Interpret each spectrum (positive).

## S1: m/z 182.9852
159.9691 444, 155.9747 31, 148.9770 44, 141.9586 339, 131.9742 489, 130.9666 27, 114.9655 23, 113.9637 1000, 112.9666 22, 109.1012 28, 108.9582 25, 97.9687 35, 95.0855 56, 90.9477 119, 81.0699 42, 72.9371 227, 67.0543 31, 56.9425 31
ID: Likely inorganic or metal-containing ion. Estimated probability 0.80. Retention time: 3 s.

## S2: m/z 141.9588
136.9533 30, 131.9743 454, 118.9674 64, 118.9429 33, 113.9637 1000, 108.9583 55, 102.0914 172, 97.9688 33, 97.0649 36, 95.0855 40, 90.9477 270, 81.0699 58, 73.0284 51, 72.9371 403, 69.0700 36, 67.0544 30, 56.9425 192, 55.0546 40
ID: Likely inorganic or metal-containing ion. Estimated probability 0.80. Retention time: 3 s.

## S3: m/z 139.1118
139.1117 1000 [C9H15O+ precursor], 129.9790 160, 121.1011 219 [C9H13+ (loss of H2O)], 116.9721 582, 111.9683 341, 97.0648 365 [C6H9O+ (loss of C3H6)], 95.0855 255 [C7H11+ (loss of C2H4O)], 95.0492 99 [C6H7O+ (loss of C3H8)], 93.0699 387 [C7H9+ (loss of C2H6O)], 88.9524 99, 83.0491 577 [C5H7O+ (loss of C4H8)], 81.0699 204 [C6H9+ (loss of C3H6O)], 79.0542 212 [C6H7+ (loss of C3H8O)], 70.9418 121, 69.0700 218 [C5H9+ (loss of C4H6O)], 67.0543 150 [C5H7+ (loss of C4H8O)], 57.0338 97 [C3H5O+ (loss of C6H10)], 55.0546 143 [C4H7+ (loss of C5H8O)]
ID: The ion is C9H15O+. Estimated probability 1.00. Retention time: 4 s.
Ranked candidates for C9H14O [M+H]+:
- 0.25 2,4-Nonadienal, CCCCC=CC=CC=O
- 0.75 something else

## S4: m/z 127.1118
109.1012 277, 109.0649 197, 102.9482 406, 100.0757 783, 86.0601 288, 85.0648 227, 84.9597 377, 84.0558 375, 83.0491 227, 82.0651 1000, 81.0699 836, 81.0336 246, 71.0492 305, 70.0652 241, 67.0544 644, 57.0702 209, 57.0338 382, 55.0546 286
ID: Precursor loses H2O to 109.1012, C3H6 to 85.0648, C2H6O to 81.0699, C4H8 to 71.0492. Fragments with one fitting formula: 109.1012 C8H13+, 85.0648 C5H9O+, 83.0491 C5H7O+, 82.0651 C5H8N+, 81.0699 C6H9+, 71.0492 C4H7O+, 70.0652 C4H8N+, 67.0544 C5H7+, 57.0702 C4H9+, 57.0338 C3H5O+, 55.0546 C4H7+. Retention time: 5 s.

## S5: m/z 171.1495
171.1494 1000 [C9H19N2O+ precursor], 153.1273 116, 148.9771 332, 147.9692 191, 146.9615 138, 135.1168 145, 130.9665 125, 128.9508 176, 113.9637 132, 107.0855 139 [C8H11+ (loss of CH8N2O)], 97.0648 131 [C6H9O+ (loss of C3H10N2)], 95.0855 153 [C7H11+ (loss of C2H8N2O)], 93.0699 125 [C7H9+ (loss of C2H10N2O)], 89.0709 577 [C3H9N2O+ (loss of C6H10)], 83.0855 238 [C6H11+ (loss of C3H8N2O)], 72.0444 313 [C3H6NO+ (loss of C6H13N)], 69.0700 302 [C5H9+ (loss of C4H10N2O)], 55.0546 207 [C4H7+ (loss of C5H12N2O)]
ID: Ion formula probably C9H19N2O+. Estimated probability 0.54. Retention time: 6 s.

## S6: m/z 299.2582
257.2469 272 [C16H33O2+ (loss of C2H2O)], 245.2266 151 [C18H29+ (loss of 3 H2O)], 239.2373 312 [C16H31O+ (loss of C2H4O2)], 137.1326 153 [C10H17+ (loss of C8H18O3)], 123.1170 305 [C9H15+ (loss of C9H20O3)], 113.0960 162 [C7H13O+ (loss of C11H22O2)], 111.1169 197 [C8H15+ (loss of C10H20O3)], 109.1013 490 [C8H13+ (loss of C10H22O3)], 97.1012 464 [C7H13+], 95.0855 866 [C7H11+], 85.1012 566 [C6H13+], 83.0855 608 [C6H11+], 81.0699 647 [C6H9+], 71.0856 838 [C5H11+], 69.0700 490 [C5H9+], 67.0544 311 [C5H7+], 60.0447 344, 57.0702 1000 [C4H9+]
ID: Ion C18H35O3+, likely [M+H]+ of C18H34O3; structure open. Class: Fatty Acyls. Estimated probability 0.82. Retention time: 7 s.
Ranked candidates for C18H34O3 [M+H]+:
- 0.46 9-Oxooctadecanoic acid, CCCCCCCCCC(=O)CCCCCCCC(=O)O
- 0.05 10-Oxooctadecanoic acid, CCCCCCCCC(=O)CCCCCCCCC(=O)O
- 0.04 FA 18:1+1O, CCCCCCCCC1OC1CCCCCCCC(=O)O
- 0.45 something else

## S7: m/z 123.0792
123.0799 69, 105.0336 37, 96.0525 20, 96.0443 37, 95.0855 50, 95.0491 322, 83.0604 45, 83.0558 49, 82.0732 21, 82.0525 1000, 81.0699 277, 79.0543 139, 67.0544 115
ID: The ion is C8H11O+. Retention time: 9 s.

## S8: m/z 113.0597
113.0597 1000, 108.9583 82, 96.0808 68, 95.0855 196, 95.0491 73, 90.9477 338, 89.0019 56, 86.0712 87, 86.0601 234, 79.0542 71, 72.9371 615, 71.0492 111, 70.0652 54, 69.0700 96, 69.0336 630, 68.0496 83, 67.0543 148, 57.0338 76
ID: The ion is C6H9O2+. A better scan would help confirm this. Retention time: 10 s.

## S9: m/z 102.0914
102.0913 1000 [C5H12NO+ precursor], 97.0076 29, 88.0711 26, 87.0679 600, 85.0284 248, 84.0444 32, 83.0491 110, 74.0600 53 [C3H8NO+ (loss of C2H4)], 72.0444 24, 60.0810 22, 60.0446 99 [C2H6NO+ (loss of C3H6)], 59.0606 183, 59.0494 68 [C3H7O+ (loss of C2H5N)], 58.0654 34 [C3H8N+ (loss of C2H4O)], 57.0702 79 [C4H9+ (loss of CH3NO)], 57.0338 85 [C3H5O+ (loss of C2H7N)], 56.0498 185 [C3H6N+ (loss of C2H6O)], 55.0546 211 [C4H7+ (loss of CH5NO)]
ID: Ion formula probably C5H12NO+. Estimated probability 0.80. Retention time: 10 s.

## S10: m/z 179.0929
179.0930 189 [C8H11N4O+ precursor], 161.1327 30, 161.0823 30, 155.9747 48, 138.0862 54, 137.0822 1000 [C6H9N4+ (loss of C2H2O)], 120.0557 25, 119.0856 23, 109.1012 41, 109.0648 21, 105.0698 23, 95.0855 70, 95.0604 173 [C5H7N2+ (loss of C3H4N2O)], 81.0699 57 [C6H9+ (loss of C2H2N4O)], 68.0496 24, 67.0543 40 [C5H7+ (loss of C3H4N4O)]
ID: Ion C8H11N4O+, likely [M+H]+ of C8H10N4O; structure open. Estimated probability 0.87. Retention time: 10 s.

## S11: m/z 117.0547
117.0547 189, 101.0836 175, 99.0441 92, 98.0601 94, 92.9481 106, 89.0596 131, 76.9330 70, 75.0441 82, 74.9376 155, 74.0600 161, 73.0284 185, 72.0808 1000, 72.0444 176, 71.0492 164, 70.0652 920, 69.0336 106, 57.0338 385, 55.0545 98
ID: Precursor loses CO to 89.0596, CH2O2 to 71.0492, C2H4O2 to 57.0338. Fragments with one fitting formula: 99.0441 C5H7O2+, 89.0596 C4H9O2+, 75.0441 C3H7O2+, 73.0284 C3H5O2+, 72.0444 C3H6NO+, 71.0492 C4H7O+, 69.0336 C4H5O+, 57.0338 C3H5O+, 55.0545 C4H7+. Retention time: 11 s.

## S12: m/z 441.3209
382.3032 108, 381.2997 557 [C23H41O4+ (loss of C2H4O2)], 265.2527 290 [C18H33O+ (loss of C7H12O5)], 247.2421 84 [C18H31+ (loss of C7H14O6)], 159.0652 1000 [C7H11O4+], 135.1169 150 [C10H15+], 121.1012 147 [C9H13+], 117.0547 103 [C5H9O3+], 109.1012 210 [C8H13+], 97.1012 231 [C7H13+], 95.0855 338 [C7H11+], 83.0855 275 [C6H11+], 81.0699 263 [C6H9+], 69.0700 237 [C5H9+], 67.0544 144 [C5H7+], 57.0702 105 [C4H9+], 57.0338 105 [C3H5O+], 55.0546 99 [C4H7+]
ID: Ion C25H45O6+, likely [M+H]+ of C25H44O6; structure open. Estimated probability 0.98. Retention time: 12 s.

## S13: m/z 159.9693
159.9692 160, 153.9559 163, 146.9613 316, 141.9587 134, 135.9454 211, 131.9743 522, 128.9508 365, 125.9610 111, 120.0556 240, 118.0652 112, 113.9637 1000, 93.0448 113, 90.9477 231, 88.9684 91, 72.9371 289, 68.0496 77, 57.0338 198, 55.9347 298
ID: Likely inorganic or metal-containing ion. Estimated probability 0.80. Retention time: 12 s.

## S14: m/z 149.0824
149.0823 47 [C7H9N4+ precursor], 140.9511 34, 131.0485 35, 130.0288 237, 122.0602 34, 121.1009 56, 121.0649 52, 121.0285 185, 120.0445 108, 108.0558 38, 107.0856 98, 105.0336 40, 93.0700 167, 92.0495 39, 81.0699 62, 79.0543 61, 68.0325 39, 67.0292 1000 [C3H3N2+ (loss of C4H6N2)]
ID: Ion formula probably C7H9N4+. The call may need more than this one scan. Estimated probability 0.82. Retention time: 13 s.

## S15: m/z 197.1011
197.1009 172 [C6H14N4NaO2+ precursor], 180.0930 38, 180.0744 172 [C6H11N3NaO2+ (loss of NH3)], 179.0903 543 [C6H12N4NaO+ (loss of H2O)], 162.0637 72, 138.0525 273 [C5H9NNaO2+ (loss of CH5N3)], 137.0685 202 [C5H10N2NaO+ (loss of CH4N2O)], 82.9448 52, 82.0375 21, 80.9478 1000
ID: The ion is C6H14N4NaO2+. Estimated probability 0.99. Retention time: 15 s.

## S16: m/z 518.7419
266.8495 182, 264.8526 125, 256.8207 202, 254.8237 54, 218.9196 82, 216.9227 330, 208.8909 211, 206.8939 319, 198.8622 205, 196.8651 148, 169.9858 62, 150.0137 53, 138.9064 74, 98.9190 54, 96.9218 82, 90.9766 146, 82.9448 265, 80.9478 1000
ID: Likely inorganic or metal-containing ion. Estimated probability 0.80. Retention time: 16 s.

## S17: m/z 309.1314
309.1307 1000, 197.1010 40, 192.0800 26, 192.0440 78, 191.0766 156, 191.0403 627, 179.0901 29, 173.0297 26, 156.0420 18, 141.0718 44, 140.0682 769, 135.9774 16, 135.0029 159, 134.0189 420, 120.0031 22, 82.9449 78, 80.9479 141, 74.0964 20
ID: Ion formula probably C14H22NaO6+. Another ion of the same compound would help confirm this. Some main peaks are unassigned, so the spectrum may be mixed. Retention time: 16 s.

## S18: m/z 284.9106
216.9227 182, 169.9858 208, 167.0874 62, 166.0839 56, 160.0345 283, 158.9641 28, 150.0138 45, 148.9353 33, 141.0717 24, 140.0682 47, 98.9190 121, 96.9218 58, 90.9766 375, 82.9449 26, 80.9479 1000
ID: Likely inorganic or metal-containing ion. Estimated probability 0.80. Retention time: 17 s.

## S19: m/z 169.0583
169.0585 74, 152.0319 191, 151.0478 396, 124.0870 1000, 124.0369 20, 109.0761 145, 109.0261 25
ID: The ion is C5H10N2NaO3+. Some main peaks are unassigned, so the spectrum may be mixed. Retention time: 17 s.

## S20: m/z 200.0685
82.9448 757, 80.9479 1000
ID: Ion formula probably C7H15KNO3+. Another ion of the same compound would help confirm this. Some main peaks are unassigned, so the spectrum may be mixed. Retention time: 18 s.

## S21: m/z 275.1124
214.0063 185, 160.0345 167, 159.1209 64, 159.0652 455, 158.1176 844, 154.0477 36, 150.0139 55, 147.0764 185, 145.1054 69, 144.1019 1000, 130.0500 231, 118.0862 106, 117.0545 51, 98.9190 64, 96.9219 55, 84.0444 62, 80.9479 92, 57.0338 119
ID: Fragments with one fitting formula: 147.0764 C5H11N2O3+, 144.1019 C7H14NO2+, 130.0500 C5H8NO3+, 118.0862 C5H12NO2+, 117.0545 C5H9O3+, 84.0444 C4H6NO+, 57.0338 C3H5O+. Retention time: 20 s.

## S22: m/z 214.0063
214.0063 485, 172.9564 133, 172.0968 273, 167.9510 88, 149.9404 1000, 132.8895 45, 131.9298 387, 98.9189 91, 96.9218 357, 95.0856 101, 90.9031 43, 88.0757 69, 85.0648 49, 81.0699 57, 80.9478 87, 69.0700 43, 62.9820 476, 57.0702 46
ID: Not annotated. Retention time: 20 s.

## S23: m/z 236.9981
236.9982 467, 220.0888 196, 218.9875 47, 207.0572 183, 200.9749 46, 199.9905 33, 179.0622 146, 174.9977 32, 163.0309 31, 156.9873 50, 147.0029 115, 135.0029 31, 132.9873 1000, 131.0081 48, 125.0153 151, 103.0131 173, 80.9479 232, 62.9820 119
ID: Tentative formulas, best first: C7H10O5PS+, score 0.14. Retention time: 21 s.

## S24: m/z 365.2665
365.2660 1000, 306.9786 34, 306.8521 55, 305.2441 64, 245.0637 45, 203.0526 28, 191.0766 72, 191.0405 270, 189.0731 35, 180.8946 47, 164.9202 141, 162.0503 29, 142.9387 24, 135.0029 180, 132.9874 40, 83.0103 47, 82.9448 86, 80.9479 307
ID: Ion formula probably C20H38NaO4+. Another ion of the same compound would help confirm this. Retention time: 22 s.

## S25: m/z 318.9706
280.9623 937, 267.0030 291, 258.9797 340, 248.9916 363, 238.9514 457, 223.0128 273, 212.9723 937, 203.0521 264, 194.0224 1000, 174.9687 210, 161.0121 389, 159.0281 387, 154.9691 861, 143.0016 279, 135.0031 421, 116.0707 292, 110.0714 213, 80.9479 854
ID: Fragments with one fitting formula: 116.0707 C5H10NO2+, 110.0714 C5H8N3+. Retention time: 24 s.

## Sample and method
Instrument: Q Exactive
Study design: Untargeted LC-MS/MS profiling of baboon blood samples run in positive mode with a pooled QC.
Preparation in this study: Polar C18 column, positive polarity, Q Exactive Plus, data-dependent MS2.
Run type: pooled QC
Method: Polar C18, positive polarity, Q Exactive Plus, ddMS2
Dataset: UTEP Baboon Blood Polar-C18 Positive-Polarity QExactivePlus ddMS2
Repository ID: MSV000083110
